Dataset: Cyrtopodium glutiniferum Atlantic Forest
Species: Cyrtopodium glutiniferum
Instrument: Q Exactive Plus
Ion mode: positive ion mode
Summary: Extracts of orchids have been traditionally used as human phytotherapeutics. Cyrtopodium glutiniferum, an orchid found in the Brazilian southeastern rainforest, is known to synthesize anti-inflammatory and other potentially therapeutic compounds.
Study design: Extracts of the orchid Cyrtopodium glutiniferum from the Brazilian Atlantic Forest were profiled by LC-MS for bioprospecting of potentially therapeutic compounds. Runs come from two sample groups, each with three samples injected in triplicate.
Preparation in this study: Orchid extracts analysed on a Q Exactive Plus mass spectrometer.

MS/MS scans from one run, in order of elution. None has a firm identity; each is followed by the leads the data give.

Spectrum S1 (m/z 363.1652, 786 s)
69.034 100 C4H5O+
70.038 5
81.071 1
87.045 39 C4H7O2+
90.056 2
91.055 1
105.055 9 C4H9O3+
107.050 30 C7H7O+
155.071 21 C8H11O3+
168.082 1
173.081 15 C8H13O4+ loss of C8H14O5
184.113 3
185.107 10
191.092 12 C8H15O5+ loss of C8H12O4
213.140 3
228.104 3
241.107 1
257.130 4
259.119 7 C12H19O6+ loss of C4H8O3
276.140 4
277.127 4
290.155 5
Call: Tentatively CC(O)CC(=O)OC(C)CC(=O)OC(C)CC(=O)OC(C)CC(=O)O (C16H26O9, [M+H]+). Class: Carboxylic acids and derivatives.
Ranked candidates for C16H26O9 [M+H]+: CC(O)CC(=O)OC(C)CC(=O)OC(C)CC(=O)OC(C)CC(=O)O: 0.69; none of these: 0.31

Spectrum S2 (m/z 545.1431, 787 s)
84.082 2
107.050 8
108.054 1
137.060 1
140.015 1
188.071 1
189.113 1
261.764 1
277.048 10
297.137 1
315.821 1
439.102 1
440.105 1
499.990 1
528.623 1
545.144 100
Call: Small ions: 107.050 C7H7O+, 84.082 C5H10N+.

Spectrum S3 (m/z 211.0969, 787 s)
57.034 100 C3H5O+ loss of C8H10O3
67.055 30 C5H7+ loss of C6H8O4
69.071 44 C5H9+ loss of C6H6O4
71.050 21 C4H7O+ loss of C7H8O3
81.034 32 C5H5O+ loss of C6H10O3
81.071 32 C6H9+ loss of C5H6O4
91.055 55 C7H7+ loss of C4H8O4
93.071 25 C7H9+ loss of C4H6O4
95.050 33 C6H7O+ loss of C5H8O3
95.086 27 C7H11+ loss of C4H4O4
97.066 42 C6H9O+ loss of C5H6O3
98.061 54
107.086 27 C8H11+ loss of C3H4O4
109.102 35 C8H13+ loss of C3H2O4
111.045 23 C6H7O2+ loss of C5H8O2
123.045 28 C7H7O2+ loss of C4H8O2
135.117 21
138.092 25
149.060 27 C9H9O2+ loss of C2H6O2
167.071 67 C9H11O3+ loss of C2H4O
193.122 24
194.082 46
Call: C11H15O4+; most likely C11H14O4 as [M+H]+. No structure assigned.

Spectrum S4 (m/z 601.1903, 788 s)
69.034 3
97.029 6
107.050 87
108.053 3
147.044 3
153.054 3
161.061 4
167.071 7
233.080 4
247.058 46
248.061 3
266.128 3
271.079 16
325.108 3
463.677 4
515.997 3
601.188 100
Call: Small ions: 107.050 C7H7O+, 97.029 C5H5O2+.

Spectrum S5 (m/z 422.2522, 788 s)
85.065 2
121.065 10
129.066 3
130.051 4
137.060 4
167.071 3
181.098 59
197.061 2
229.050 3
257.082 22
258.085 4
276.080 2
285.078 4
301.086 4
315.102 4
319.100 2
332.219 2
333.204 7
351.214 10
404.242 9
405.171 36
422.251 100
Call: Ion formula C21H37NNaO6+; adduct and structure open. Another ion of the same compound would help confirm this.

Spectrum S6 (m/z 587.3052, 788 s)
58.920 3
70.066 3
95.087 3 C7H11+
107.049 6 C7H7O+
108.043 3
137.060 13 C8H9O2+
167.071 5 C9H11O3+
257.749 3
287.237 3 C20H31O+
326.872 4
365.106 32 C12H22NaO11+
375.164 4 C15H28NaO9+
587.308 100 C27H48NaO12+ (precursor)
Call: C27H48NaO12+; most likely C27H48O12 as [M+Na]+. No structure assigned. Another ion of the same compound would help confirm this.

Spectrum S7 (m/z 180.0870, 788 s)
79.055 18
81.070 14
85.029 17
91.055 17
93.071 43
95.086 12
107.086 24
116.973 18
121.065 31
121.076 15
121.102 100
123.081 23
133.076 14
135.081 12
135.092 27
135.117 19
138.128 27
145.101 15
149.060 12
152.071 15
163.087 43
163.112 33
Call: Ion formula C6H14NO5+; adduct and structure open. Another ion of the same compound would help confirm this. Much of the strong signal is not assigned to this ion.

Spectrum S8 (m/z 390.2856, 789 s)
57.071 9 C4H9+
67.055 2
71.086 13 C5H11+
81.071 3
109.065 3
121.102 2
123.044 5 C7H7O2+
123.081 2
137.060 19 C8H9O2+
149.024 100 C8H5O3+
151.075 4
167.034 15 C8H7O4+
167.070 11 C9H11O3+
183.066 15 C9H11O4+
291.101 2
291.197 11 C18H27O3+ loss of C2H13NO3
309.207 12 C18H29O4+ loss of C2H11NO2
327.218 12 C18H31O5+ loss of C2H9NO
328.220 3
341.139 4
373.164 5
390.287 11 C20H40NO6+ (precursor)
Call: Best ion formula, uncertain: C20H40NO6+. This spectrum alone may not be enough to confirm it.

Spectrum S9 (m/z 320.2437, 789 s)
81.071 7 C6H9+
86.097 37
93.071 9 C7H9+
95.086 8 C7H11+
97.065 19 C6H9O+
105.071 6 C8H9+
107.086 6 C8H11+
113.060 8 C6H9O2+
120.082 43
127.112 7 C8H15O+ loss of C8H19NO4
128.108 20
133.101 6 C10H13+ loss of C6H21NO5
166.087 26 C9H12NO2+ loss of C7H22O3
193.159 51 C13H21O+ loss of C3H13NO4
194.162 7
221.154 100 C14H21O2+ loss of C2H13NO3
222.158 19
239.165 45 C14H23O3+ loss of C2H11NO2
257.175 83 C14H25O4+ loss of C2H9NO
258.179 21
303.159 7
303.233 6
Call: Best ion formula, uncertain: C16H34NO5+.

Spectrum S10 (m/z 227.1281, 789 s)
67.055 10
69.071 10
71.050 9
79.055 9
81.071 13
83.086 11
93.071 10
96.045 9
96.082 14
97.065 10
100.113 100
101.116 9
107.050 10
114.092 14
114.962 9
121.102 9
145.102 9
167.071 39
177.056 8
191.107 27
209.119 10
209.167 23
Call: C12H19O4+; most likely C12H18O4 as [M+H]+. No structure assigned.

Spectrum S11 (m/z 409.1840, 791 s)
63.887 1
67.055 2 C5H7+
69.034 2 C4H5O+
72.081 3
74.061 1
79.055 2 C6H7+
79.928 1
81.070 4 C6H9+
93.071 2 C7H9+
95.086 2 C7H11+
102.056 2
107.050 7 C7H7O+
120.066 2
121.102 2 C9H13+
123.044 3 C7H7O2+
131.086 2 C10H11+
137.060 2 C8H9O2+
165.103 11
305.173 3 C16H26NaO4+ loss of C3H4O4
324.087 2
392.245 5
409.183 100 C19H30NaO8+ (precursor)
Call: Best ion formula, uncertain: C19H30NaO8+. A better scan would help confirm this.

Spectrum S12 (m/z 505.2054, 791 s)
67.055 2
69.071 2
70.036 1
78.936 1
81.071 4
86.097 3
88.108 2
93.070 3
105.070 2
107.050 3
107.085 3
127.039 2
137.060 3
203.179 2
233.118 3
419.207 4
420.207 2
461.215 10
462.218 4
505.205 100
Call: Neutral losses: C3H2O3 to 419.207. Small ions: 137.060 C8H9O2+, 107.050 C7H7O+, 105.070 C8H9+, 93.070 C7H9+, 86.097 C5H12N+, 81.071 C6H9+, 69.071 C5H9+.

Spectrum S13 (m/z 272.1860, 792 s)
67.055 22 C5H7+
79.055 12 C6H7+ loss of C8H19NO4
81.071 18 C6H9+ loss of C8H17NO4
93.070 16 C7H9+ loss of C7H17NO4
95.050 15 C6H7O+ loss of C8H19NO3
95.086 17 C7H11+ loss of C7H15NO4
99.081 20 C6H11O+ loss of C8H15NO3
105.034 15 C7H5O+ loss of C7H21NO3
107.086 14 C8H11+ loss of C6H15NO4
109.102 17 C8H13+ loss of C6H13NO4
119.086 13 C9H11+ loss of C5H15NO4
123.045 43 C7H7O2+ loss of C7H19NO2
127.113 16 C8H15O+ loss of C6H11NO3
131.086 16 C10H11+ loss of C4H15NO4
141.128 26 C9H17O+ loss of C5H9NO3
145.102 19 C11H13+ loss of C3H13NO4
213.091 17
219.139 20 C14H19O2+ loss of 2 H2O + NH3
237.148 42
241.087 100
245.081 15
255.157 25
Call: C14H26NO4+; most likely C14H22O4 as [M+NH4]+. No structure assigned.

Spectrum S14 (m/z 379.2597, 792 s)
60.045 6 C2H6NO+
69.034 5 C4H5O+
81.071 2
87.045 2
88.040 1
90.056 2
106.050 10 C3H8NO3+
107.086 2
122.060 1
136.076 4 C8H10NO+
137.061 2
151.112 1
179.131 6
262.218 9 C17H28NO+ loss of C4H7NO3
263.222 2
289.229 6 C18H29N2O+ loss of C3H6O3
290.212 73 C18H28NO2+ loss of C3H7NO2
291.216 21
308.222 21
309.227 7
362.236 3
379.260 100 C21H35N2O4+ (precursor)
Call: C21H35N2O4+; most likely C21H34N2O4 as [M+H]+. No structure assigned.

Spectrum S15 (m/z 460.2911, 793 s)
67.055 16 C5H7+
69.071 17 C5H9+
79.055 13 C6H7+
81.071 28 C6H9+
84.045 81 C4H6NO+
93.071 20 C7H9+
95.086 18 C7H11+
102.056 76 C4H8NO2+
106.050 14 C3H8NO3+
107.086 14 C8H11+
119.086 12 C9H11+
121.102 15 C9H13+
130.050 81 C5H8NO3+
135.117 16 C10H15+
148.061 100 C5H10NO4+
277.217 26 C18H29O2+ loss of C5H13NO6
380.245 13 C21H34NO5+ loss of C2H8O3
406.259 29
424.270 77
425.274 18
442.280 21
460.290 15 C23H42NO8+ (precursor)
Call: C23H42NO8+; most likely C23H41NO8 as [M+H]+. No structure assigned. Class: Carboxylic acids and derivatives.

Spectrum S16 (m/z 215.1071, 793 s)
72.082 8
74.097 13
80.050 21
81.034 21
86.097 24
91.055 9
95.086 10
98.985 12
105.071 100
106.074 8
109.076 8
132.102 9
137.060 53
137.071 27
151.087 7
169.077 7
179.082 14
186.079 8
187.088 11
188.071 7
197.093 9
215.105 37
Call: Neutral losses: C6H6 to 137.060. Small ions: 109.076 C6H9N2+, 105.071 C8H9+, 95.086 C7H11+, 91.055 C7H7+, 86.097 C5H12N+, 81.034 C5H5O+, 80.050 C5H6N+, 74.097 C4H12N+, 72.082 C4H10N+.

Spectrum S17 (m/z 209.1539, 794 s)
67.055 18 C5H7+ loss of C8H14O2
81.071 23 C6H9+ loss of C7H12O2
91.055 28 C7H7+ loss of C6H14O2
93.071 28 C7H9+ loss of C6H12O2
95.086 31 C7H11+ loss of C6H10O2
106.042 46 C7H6O+•
107.086 31 C8H11+ loss of C5H10O2
109.065 100 C7H9O+ loss of C6H12O
109.102 20 C8H13+ loss of C5H8O2
121.065 54 C8H9O+ loss of C5H12O
121.102 24 C9H13+ loss of C4H8O2
123.081 20 C8H11O+ loss of C5H10O
135.081 36 C9H11O+ loss of C4H10O
149.060 67
149.097 35 C10H13O+ loss of C3H8O
149.133 18 C11H17+ loss of C2H4O2
151.112 48 C10H15O+ loss of C3H6O
163.112 28 C11H15O+ loss of C2H6O
177.055 32
191.106 43
191.143 48 C13H19O+ loss of H2O
209.153 30 C13H21O2+ (precursor)
Call: C13H21O2+; most likely C13H20O2 as [M+H]+. No structure assigned.

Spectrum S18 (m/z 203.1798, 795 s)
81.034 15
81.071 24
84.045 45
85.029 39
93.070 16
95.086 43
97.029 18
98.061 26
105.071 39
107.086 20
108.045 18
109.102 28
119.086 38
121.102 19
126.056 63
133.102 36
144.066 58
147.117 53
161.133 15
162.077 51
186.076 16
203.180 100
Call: Ion formula C15H23+; adduct and structure open.

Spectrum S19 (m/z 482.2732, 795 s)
55.019 3 C3H3O+
69.034 3 C4H5O+
69.949 2
81.034 3 C5H5O+
81.070 4 C6H9+
84.082 3 C5H10N+
126.092 7 C7H12NO+
137.059 4
159.117 4 C12H15+
173.970 3
217.161 4 C15H21O+
235.170 50 C15H23O2+
243.048 6 C8H12NaO7+
245.064 25 C8H14NaO7+
335.220 4
353.231 5 C18H34NaO5+ loss of C5H7NO3
460.745 3
482.275 100 C23H41NNaO8+ (precursor)
Call: C23H41NNaO8+; most likely C23H41NO8 as [M+Na]+. No structure assigned. Another ion of the same compound would help confirm this.

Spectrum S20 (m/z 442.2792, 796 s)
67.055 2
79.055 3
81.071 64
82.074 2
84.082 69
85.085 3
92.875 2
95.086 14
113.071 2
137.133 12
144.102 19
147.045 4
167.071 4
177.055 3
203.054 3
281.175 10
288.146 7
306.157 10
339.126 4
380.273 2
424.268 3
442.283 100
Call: Small ions: 167.071 C9H11O3+, 144.102 C7H14NO2+, 137.133 C10H17+, 95.086 C7H11+, 84.082 C5H10N+, 81.071 C6H9+.

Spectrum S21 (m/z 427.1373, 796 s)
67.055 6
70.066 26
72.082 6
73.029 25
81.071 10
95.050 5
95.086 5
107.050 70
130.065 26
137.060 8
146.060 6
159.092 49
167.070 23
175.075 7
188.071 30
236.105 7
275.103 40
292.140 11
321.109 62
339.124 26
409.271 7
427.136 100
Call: Small ions: 159.092 C10H11N2+, 146.060 C9H8NO+, 130.065 C9H8N+, 107.050 C7H7O+, 95.086 C7H11+, 95.050 C6H7O+, 81.071 C6H9+, 73.029 C3H5O2+, 72.082 C4H10N+, 70.066 C4H8N+, 67.055 C5H7+.

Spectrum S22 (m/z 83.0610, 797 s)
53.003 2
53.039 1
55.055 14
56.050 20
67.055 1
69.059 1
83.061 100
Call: Neutral losses: HCN to 56.050.
